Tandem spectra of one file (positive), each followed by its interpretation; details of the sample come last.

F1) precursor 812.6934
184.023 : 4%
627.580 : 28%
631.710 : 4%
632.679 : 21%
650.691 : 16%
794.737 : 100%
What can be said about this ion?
Ion formula C48H94NO8+; adduct and structure open. This scan alone may not settle the call. Some main peaks are unassigned, so the spectrum may be mixed. tR 58.1 min.

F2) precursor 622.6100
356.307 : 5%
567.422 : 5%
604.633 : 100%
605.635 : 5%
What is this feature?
Ion formula C40H80NO3+; adduct and structure open. This scan alone may not settle the call. Some main peaks are unassigned, so the spectrum may be mixed. tR 58.2 min.

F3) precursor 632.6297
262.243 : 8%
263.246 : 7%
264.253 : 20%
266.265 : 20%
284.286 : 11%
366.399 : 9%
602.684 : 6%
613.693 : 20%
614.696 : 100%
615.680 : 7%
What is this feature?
Ion formula C42H82NO2+; adduct and structure open. This scan alone may not settle the call. tR 58.4 min.

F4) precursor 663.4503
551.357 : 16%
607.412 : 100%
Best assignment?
Ion formula C42H64O4P+; adduct and structure open. This scan alone may not settle the call. tR 58.4 min.

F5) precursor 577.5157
121.123 : 4%
123.075 : 5%
135.040 : 7%
137.105 : 5%
149.111 : 8%
151.077 : 6%
163.127 : 4%
165.112 : 6% (C7H17O4+)
221.195 : 4%
237.191 : 10%
239.179 : 52% (C18H23+)
247.201 : 20%
265.214 : 100% (C17H29O2+)
313.268 : 5%
321.271 : 29%
341.391 : 5%
503.592 : 17%
521.517 : 4%
559.532 : 12%
569.024 : 10%
Best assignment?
Best ion formula, uncertain: C37H69O4+. Confidence 0.84. tR 58.7 min.

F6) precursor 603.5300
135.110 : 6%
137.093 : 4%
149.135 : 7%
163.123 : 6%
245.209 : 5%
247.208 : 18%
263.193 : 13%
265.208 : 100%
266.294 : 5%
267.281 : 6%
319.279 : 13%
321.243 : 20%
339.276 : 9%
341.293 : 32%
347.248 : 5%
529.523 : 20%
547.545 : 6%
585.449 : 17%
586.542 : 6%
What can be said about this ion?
Ion formula C39H71O4+; adduct and structure open. This scan alone may not settle the call. tR 58.8 min.

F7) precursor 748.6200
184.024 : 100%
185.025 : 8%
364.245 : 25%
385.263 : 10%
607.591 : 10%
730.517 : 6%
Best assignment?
Best ion formula, uncertain: C42H87NO7P+. This scan alone may not settle the call. tR 59.0 min.

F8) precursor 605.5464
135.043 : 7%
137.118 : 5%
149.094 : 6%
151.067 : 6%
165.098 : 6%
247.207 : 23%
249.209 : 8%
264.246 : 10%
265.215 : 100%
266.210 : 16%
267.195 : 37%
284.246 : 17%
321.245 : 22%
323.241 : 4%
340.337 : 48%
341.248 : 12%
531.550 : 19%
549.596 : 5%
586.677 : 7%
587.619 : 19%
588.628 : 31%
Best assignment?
Best ion formula, uncertain: C39H73O4+. tR 59.1 min.

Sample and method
Organism: Homo sapiens
Acquired on: LTQ Orbitrap Velos
Study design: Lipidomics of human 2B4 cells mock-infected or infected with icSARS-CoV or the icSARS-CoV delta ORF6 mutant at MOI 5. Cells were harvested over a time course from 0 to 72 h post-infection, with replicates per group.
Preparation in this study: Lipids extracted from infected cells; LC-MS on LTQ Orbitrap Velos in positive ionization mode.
Material: cells
Method: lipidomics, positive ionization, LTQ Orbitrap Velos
Dose: MOI 5
Treatment: icSARS-CoV infection
Time: 48 h post-infection
Strain: 2B4
Title: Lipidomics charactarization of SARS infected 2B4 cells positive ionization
